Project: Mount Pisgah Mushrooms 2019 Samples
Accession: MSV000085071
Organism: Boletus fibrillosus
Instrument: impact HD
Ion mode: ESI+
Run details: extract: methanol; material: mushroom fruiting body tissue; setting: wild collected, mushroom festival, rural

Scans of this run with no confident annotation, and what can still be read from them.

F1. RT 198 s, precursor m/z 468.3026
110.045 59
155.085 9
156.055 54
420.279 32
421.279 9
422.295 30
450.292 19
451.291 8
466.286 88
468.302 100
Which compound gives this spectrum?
Neutral losses: H2O to 450.292, CH2O2 to 422.295. Small ions: 156.055 C9H6N3+, 155.085 C12H11+. No confident formula. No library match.

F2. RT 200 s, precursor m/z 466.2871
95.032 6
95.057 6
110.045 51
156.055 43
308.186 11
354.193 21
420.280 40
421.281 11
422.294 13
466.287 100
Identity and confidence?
Neutral losses: CH2O2 to 420.280. Small ions: 156.055 C9H6N3+. No confident formula. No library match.

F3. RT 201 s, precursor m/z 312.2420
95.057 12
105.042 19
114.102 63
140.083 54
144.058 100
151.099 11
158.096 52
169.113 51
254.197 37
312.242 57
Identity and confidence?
Small ions: 158.096 C11H12N+, 114.102 C5H12N3+. No confident formula. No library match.

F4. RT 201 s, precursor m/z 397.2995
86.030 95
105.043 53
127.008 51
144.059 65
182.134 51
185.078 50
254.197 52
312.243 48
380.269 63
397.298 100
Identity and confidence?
No confident formula. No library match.

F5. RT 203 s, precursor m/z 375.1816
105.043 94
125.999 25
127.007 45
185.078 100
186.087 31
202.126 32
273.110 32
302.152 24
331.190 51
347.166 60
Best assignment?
Neutral losses: CO2 to 331.190. No confident formula. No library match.

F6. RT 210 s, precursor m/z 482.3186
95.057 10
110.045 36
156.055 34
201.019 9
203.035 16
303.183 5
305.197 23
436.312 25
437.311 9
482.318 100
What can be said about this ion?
Neutral losses: CH2O2 to 436.312. Small ions: 156.055 C9H6N3+. No confident formula. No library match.

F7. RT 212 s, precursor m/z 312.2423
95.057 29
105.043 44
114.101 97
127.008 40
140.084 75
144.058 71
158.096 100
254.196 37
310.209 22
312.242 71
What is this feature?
Small ions: 158.096 C11H12N+. No confident formula. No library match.

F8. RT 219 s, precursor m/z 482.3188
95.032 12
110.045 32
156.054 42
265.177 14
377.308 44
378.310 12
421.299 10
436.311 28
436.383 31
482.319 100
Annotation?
Neutral losses: CH2O2 to 436.311. No confident formula. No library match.

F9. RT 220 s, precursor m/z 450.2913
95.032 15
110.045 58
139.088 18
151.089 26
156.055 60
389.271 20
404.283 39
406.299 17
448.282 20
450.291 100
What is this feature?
Neutral losses: CO2 to 406.299. Small ions: 156.055 C9H6N3+. No confident formula. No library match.

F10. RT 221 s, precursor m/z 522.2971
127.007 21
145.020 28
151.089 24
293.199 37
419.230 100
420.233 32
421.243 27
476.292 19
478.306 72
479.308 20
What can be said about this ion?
Neutral losses: CO2 to 478.306, CH2O2 to 476.292. No confident formula. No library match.

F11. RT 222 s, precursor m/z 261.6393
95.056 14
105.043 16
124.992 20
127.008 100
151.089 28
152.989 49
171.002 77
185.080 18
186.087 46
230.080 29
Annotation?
No confident formula. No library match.

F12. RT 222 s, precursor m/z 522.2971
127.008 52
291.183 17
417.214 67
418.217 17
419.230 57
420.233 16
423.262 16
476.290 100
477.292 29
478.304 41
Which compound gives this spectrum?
Neutral losses: CO2 to 478.304, CH2O2 to 476.290. No confident formula. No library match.

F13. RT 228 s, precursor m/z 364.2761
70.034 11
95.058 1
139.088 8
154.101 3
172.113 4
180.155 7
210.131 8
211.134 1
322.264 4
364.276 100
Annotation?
Neutral losses: C2H2O to 322.264. Small ions: 172.113 C12H14N+. No confident formula. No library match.

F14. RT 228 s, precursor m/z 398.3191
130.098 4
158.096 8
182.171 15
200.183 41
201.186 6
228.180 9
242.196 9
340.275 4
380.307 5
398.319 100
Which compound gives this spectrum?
Neutral losses: H2O to 380.307. Small ions: 158.096 C11H12N+. No confident formula. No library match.

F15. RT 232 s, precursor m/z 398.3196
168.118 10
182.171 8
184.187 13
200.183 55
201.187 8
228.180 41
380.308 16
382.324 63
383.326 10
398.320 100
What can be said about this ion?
Neutral losses: H2O to 380.308. No confident formula. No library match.

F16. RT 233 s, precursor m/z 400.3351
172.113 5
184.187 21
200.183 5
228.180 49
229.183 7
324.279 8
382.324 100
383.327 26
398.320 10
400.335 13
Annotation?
Neutral losses: H2O to 382.324. Small ions: 172.113 C12H14N+. No confident formula. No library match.

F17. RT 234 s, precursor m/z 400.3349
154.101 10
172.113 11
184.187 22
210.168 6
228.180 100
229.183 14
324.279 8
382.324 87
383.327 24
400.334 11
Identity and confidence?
Neutral losses: H2O to 382.324. Small ions: 172.113 C12H14N+. No confident formula. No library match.

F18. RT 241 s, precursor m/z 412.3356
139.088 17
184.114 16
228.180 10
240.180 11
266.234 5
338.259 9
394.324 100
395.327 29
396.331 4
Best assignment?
Neutral losses: H2O to 394.324. Tentative formulas, best first: C24H47NO2P+ (34% of fragment height). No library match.

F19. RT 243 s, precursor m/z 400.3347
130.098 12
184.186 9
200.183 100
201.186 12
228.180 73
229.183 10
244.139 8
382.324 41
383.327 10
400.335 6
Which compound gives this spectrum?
Neutral losses: H2O to 382.324. No confident formula. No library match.

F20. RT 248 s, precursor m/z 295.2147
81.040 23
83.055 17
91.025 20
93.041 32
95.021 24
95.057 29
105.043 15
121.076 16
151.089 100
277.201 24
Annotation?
Small ions: 121.076 C7H9N2+. No confident formula. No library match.

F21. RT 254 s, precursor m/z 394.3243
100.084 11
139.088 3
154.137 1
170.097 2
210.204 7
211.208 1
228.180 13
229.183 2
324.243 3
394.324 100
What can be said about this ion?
Small ions: 170.097 C12H12N+. No confident formula. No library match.

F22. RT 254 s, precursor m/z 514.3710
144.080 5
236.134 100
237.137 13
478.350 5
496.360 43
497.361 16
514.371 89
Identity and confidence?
Neutral losses: H2O to 496.360. Small ions: 144.080 C10H10N+. No confident formula. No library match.

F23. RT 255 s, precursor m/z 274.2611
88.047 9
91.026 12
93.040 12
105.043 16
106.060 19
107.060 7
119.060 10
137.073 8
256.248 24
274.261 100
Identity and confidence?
No confident formula. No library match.

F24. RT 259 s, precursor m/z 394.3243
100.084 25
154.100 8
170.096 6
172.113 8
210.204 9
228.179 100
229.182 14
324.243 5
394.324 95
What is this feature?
Small ions: 172.113 C12H14N+, 170.096 C12H12N+. No confident formula. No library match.

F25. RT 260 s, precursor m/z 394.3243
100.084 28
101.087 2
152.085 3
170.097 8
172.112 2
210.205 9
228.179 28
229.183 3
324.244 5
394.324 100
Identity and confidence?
Small ions: 172.112 C12H14N+, 170.097 C12H12N+. No confident formula. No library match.

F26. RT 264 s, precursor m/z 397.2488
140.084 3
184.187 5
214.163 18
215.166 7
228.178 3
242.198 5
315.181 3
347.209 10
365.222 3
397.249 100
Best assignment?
Neutral losses: CH4O to 365.222. No confident formula. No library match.

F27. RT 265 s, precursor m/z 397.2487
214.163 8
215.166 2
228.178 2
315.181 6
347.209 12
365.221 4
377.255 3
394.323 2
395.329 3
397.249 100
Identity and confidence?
Neutral losses: CH4O to 365.221. No confident formula. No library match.

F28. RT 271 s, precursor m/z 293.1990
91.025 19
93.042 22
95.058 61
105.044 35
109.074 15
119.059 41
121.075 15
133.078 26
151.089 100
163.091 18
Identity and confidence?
No confident formula. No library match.

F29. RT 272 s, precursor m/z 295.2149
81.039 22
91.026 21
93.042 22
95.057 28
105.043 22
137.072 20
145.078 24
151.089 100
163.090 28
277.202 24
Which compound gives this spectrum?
No confident formula. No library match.

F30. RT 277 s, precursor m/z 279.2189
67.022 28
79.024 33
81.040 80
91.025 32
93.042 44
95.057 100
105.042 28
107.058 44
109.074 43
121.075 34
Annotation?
Small ions: 121.075 C7H9N2+. No confident formula. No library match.

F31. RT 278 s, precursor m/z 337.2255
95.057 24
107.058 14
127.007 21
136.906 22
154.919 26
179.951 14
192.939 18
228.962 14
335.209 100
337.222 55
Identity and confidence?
No confident formula. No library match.

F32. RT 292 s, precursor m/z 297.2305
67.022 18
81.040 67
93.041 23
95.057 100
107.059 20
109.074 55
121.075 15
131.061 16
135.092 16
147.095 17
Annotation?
Small ions: 121.075 C7H9N2+. No confident formula. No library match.

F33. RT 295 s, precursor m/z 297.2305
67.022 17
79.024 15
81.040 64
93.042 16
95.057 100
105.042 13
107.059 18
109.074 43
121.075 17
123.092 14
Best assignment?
Small ions: 123.092 C7H11N2+, 121.075 C7H9N2+. No confident formula. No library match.

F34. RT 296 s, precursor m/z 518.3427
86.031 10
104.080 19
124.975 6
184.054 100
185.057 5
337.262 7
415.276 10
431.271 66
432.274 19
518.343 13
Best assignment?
Tentative formulas, best first: C29H48N3O3S+ (62% of fragment height). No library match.
